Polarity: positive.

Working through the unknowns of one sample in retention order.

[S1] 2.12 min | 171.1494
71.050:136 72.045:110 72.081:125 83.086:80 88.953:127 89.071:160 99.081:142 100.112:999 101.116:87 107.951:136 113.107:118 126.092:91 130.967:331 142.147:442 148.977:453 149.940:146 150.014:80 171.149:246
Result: C9H19N2O+; most likely C9H18N2O as [M+H]+. No structure assigned. (p = 0.81).
Assigned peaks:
m/z 171.149 C9H19N2O+ precursor
m/z 126.092 C7H12NO+
m/z 113.107 C6H13N2+
m/z 100.112 C6H14N+
m/z 99.081 C6H11O+
m/z 89.071 C3H9N2O+
m/z 83.086 C6H11+
m/z 72.081 C4H10N+
m/z 72.045 C3H6NO+
m/z 71.050 C4H7O+

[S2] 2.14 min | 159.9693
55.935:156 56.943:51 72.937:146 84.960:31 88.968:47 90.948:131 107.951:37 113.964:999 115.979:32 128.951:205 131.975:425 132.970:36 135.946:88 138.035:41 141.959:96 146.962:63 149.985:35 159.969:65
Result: Reads as inorganic or metal-containing ion. (p = 0.80)

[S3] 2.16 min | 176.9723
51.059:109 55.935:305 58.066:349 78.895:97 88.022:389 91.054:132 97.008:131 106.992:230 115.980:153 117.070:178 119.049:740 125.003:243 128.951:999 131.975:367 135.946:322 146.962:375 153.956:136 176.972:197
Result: Probably not a sample metabolite as such: iron adduct ion, FeC3H7NO4+. (p = 0.95)

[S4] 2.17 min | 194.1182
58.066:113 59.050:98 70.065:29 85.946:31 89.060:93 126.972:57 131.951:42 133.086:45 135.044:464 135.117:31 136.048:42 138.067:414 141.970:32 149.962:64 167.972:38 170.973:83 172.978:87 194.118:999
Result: C11H16NO2+; most likely C11H15NO2 as [M+H]+. No structure assigned. This scan alone may not settle the call. (p = 0.87).
Assigned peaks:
m/z 194.118 C11H16NO2+ precursor
m/z 135.117 C10H15+
m/z 135.044 C8H7O2+
m/z 70.065 C4H8N+
m/z 59.050 C3H7O+
m/z 58.066 C3H8N+

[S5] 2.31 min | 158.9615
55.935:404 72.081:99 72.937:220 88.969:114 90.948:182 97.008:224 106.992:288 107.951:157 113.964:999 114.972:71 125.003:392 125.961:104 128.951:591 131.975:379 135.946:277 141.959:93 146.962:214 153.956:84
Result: Reads as inorganic or metal-containing ion. (p = 0.80)

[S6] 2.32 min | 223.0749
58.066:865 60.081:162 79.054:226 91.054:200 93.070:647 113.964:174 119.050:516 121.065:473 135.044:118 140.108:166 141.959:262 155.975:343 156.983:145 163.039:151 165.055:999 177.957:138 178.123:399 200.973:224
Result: Fragments with one fitting formula: 121.065 C8H9O+, 93.070 C7H9+, 91.054 C7H7+, 79.054 C6H7+, 60.081 C3H10N+, 58.066 C3H8N+. Possible markers: 91.054 (benzyl or tropylium). No formula scored well. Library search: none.

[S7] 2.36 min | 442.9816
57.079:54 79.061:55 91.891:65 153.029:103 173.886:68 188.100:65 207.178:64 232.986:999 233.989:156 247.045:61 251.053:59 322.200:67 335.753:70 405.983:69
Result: Reads as inorganic or metal-containing ion. (p = 0.80)

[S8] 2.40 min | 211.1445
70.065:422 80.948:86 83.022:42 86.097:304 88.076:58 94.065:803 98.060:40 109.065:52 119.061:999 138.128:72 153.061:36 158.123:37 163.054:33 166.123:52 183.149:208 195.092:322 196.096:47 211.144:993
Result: The ion is C11H19N2O2+. (p = 0.99).
Assigned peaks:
m/z 211.144 C11H19N2O2+ precursor
m/z 183.149 C10H19N2O+
m/z 166.123 C10H16NO+
m/z 138.128 C9H16N+
m/z 109.065 C7H9O+
m/z 98.060 C5H8NO+
m/z 94.065 C6H8N+
m/z 88.076 C4H10NO+
m/z 86.097 C5H12N+
m/z 70.065 C4H8N+

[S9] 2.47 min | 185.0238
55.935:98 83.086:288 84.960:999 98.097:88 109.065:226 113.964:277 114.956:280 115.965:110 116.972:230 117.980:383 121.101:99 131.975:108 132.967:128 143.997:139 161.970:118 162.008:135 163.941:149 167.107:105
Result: Reads as inorganic or metal-containing ion. (p = 0.80)

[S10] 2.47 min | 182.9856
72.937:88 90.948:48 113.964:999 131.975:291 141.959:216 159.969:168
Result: Reads as inorganic or metal-containing ion. (p = 0.80)

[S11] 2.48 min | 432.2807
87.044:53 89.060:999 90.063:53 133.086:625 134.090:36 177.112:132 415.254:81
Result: [M+NH4]+ of C18H38O10, probably Nonaethylene glycol, OCCOCCOCCOCCOCCOCCOCCOCCOCCO. Likely class: Organooxygen compounds. (p = 0.88).
Assigned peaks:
m/z 415.254 C18H39O10+
m/z 177.112 C8H17O4+
m/z 133.086 C6H13O3+
m/z 89.060 C4H9O2+
m/z 87.044 C4H7O2+
Candidates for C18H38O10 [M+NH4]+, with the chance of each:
Nonaethylene glycol, OCCOCCOCCOCCOCCOCCOCCOCCOCCO (88%)
not listed (12%)

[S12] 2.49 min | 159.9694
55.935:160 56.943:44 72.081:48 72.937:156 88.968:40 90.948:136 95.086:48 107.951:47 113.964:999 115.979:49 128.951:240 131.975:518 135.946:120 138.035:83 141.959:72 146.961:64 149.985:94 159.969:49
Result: Reads as inorganic or metal-containing ion. (p = 0.80)

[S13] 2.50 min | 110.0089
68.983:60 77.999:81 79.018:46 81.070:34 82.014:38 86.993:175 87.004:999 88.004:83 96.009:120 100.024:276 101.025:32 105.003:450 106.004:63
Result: Probably not a sample metabolite as such: magnesium adduct ion, MgC3H4NO2+. (p = 0.94)

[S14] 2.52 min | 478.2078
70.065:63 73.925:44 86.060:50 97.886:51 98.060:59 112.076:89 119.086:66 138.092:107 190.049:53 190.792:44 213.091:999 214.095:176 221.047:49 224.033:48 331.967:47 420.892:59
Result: Fragments with one fitting formula: 138.092 C8H12NO+, 119.086 C9H11+, 112.076 C6H10NO+, 98.060 C5H8NO+, 86.060 C4H8NO+, 70.065 C4H8N+. No formula scored well. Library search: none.

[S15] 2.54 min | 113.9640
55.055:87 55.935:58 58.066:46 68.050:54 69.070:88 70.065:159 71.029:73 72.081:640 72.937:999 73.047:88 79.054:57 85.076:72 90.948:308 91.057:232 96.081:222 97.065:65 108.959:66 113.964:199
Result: Probably not a sample metabolite as such: iron adduct ion, FeC2H4NO+. This scan alone may not settle the call. (p = 0.95)

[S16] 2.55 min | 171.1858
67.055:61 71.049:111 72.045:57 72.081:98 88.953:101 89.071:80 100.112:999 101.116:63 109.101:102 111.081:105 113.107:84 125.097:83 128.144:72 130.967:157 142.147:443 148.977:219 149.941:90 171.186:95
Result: C10H23N2+; most likely C10H22N2 as [M+H]+. No structure assigned. (p = 0.87).
Assigned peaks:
m/z 171.186 C10H23N2+ precursor
m/z 128.144 C8H18N+
m/z 113.107 C6H13N2+
m/z 100.112 C6H14N+
m/z 72.081 C4H10N+
m/z 67.055 C5H7+
Candidates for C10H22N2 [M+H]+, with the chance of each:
N,N,N',N'-tetraethylethene-1,2-diamine, CCN(C=CN(CC)CC)CC (17%)
not listed (83%)

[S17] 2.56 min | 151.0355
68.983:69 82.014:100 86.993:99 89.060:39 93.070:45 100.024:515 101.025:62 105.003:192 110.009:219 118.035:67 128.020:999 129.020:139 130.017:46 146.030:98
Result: Probably not a sample metabolite as such: magnesium adduct ion, MgC5H7N2O2+. (p = 0.79)

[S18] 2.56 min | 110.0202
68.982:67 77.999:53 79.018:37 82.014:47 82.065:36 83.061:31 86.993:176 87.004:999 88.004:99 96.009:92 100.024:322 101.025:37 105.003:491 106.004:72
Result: Probably not a sample metabolite as such: magnesium adduct ion, MgC2H4N3O+. (p = 0.65)

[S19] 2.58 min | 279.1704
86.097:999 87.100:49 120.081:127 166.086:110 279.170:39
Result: [M+H]+ of C15H22N2O3; a weak lead is H-Leu-Phe-OH, CC(C)CC(N)C(=O)NC(Cc1ccccc1)C(=O)O or something close to it. (p = 0.52).
Assigned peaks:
m/z 279.170 C15H23N2O3+ precursor
m/z 166.086 C9H12NO2+
m/z 120.081 C8H10N+
m/z 86.097 C5H12N+
Candidates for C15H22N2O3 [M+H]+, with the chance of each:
H-Leu-Phe-OH, CC(C)CC(N)C(=O)NC(Cc1ccccc1)C(=O)O (52%)
H-Ile-Phe, CCC(C)C(N)C(=O)NC(Cc1ccccc1)C(=O)O (6%)
not listed (42%)

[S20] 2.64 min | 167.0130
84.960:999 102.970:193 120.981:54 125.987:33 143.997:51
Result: Reads as inorganic or metal-containing ion. (p = 0.80)

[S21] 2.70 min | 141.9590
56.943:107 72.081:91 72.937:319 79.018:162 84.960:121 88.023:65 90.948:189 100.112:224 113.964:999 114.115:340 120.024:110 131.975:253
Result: Reads as inorganic or metal-containing ion. (p = 0.80)

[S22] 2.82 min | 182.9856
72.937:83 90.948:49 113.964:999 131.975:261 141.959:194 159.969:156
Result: Reads as inorganic or metal-containing ion. (p = 0.80)

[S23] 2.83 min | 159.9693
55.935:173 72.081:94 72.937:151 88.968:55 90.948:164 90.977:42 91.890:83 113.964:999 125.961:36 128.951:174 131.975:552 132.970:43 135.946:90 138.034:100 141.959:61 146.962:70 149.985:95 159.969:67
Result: Reads as inorganic or metal-containing ion. (p = 0.80)

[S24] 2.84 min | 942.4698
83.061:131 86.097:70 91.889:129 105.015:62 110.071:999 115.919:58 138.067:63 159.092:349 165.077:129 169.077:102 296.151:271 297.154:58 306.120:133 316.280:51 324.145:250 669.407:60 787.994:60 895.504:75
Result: [M+H]+ of C43H63N11O13; a weak lead is CC(C)CC(NC(=O)C(CC(C)C)NC(=O)C(CO)NC(=O)C(C)NC(=O)C(CO)NC(=O)C(CCC(=O)O)NC(=O)C(Cc1c[nH]c2ccccc12)NC(=O)C(N)Cc1cnc[nH]1)C(=O)O or something close to it. (p = 0.64).
Assigned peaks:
m/z 306.120 C13H16N5O4+
m/z 296.151 C16H18N5O+
m/z 169.077 C11H9N2+
m/z 165.077 C7H9N4O+
m/z 159.092 C10H11N2+
m/z 138.067 C6H8N3O+
m/z 110.071 C5H8N3+
m/z 86.097 C5H12N+
m/z 83.061 C4H7N2+
Candidates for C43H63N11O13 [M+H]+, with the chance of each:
CC(C)CC(NC(=O)C(CC(C)C)NC(=O)C(CO)NC(=O)C(C)NC(=O)C(CO)NC(=O)C(CCC(=O)O)NC(=O)C(Cc1c[nH]c2ccccc12)NC(=O)C(N)Cc1cnc[nH]1)C(=O)O (64%)
not listed (36%)

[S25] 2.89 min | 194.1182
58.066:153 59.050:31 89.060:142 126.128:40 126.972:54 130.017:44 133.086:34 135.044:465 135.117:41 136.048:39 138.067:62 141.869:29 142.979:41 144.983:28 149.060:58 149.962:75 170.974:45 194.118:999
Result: Ion formula probably C11H16NO2+. (p = 0.66).
Assigned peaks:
m/z 194.118 C11H16NO2+ precursor
m/z 149.060 C9H9O2+
m/z 135.117 C10H15+
m/z 135.044 C8H7O2+
m/z 59.050 C3H7O+
m/z 58.066 C3H8N+
Candidates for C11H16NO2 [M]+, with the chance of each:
(3-carboxyphenyl)methyl-trimethylazanium, C[N+](C)(C)Cc1cccc(C(=O)O)c1 (47%)
(4-carboxyphenyl)methyl-trimethylazanium, C[N+](C)(C)Cc1ccc(C(=O)O)cc1 (5%)
not listed (48%)
